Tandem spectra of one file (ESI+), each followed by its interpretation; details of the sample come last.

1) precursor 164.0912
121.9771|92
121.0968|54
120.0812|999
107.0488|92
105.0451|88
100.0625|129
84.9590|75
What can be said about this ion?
Formula: undetermined. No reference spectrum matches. It comes off at 0.9 min.

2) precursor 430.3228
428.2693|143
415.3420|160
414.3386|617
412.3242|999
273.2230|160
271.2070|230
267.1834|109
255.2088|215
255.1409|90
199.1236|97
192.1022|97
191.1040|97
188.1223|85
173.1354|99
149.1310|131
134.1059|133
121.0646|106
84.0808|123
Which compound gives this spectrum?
By mass alone: 84.0808 C5H10N+. Formula: undetermined. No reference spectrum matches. It comes off at 4.3 min.

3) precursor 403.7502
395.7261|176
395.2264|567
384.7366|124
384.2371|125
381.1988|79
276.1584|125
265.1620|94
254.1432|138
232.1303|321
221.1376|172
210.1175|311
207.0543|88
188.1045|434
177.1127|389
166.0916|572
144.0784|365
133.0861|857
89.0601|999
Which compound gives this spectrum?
By mass alone: 89.0601 C4H9O2+. Formula: undetermined. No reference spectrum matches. It comes off at 3.3 min.

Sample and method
Organism or sample type: Homo sapiens
Instrument: maXis
Study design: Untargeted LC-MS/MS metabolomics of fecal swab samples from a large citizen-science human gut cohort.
Clinical group: unhealthy (not otherwise specified)
Extract: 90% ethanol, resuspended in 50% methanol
Material: feces
Study: AmericanGut3K dataset
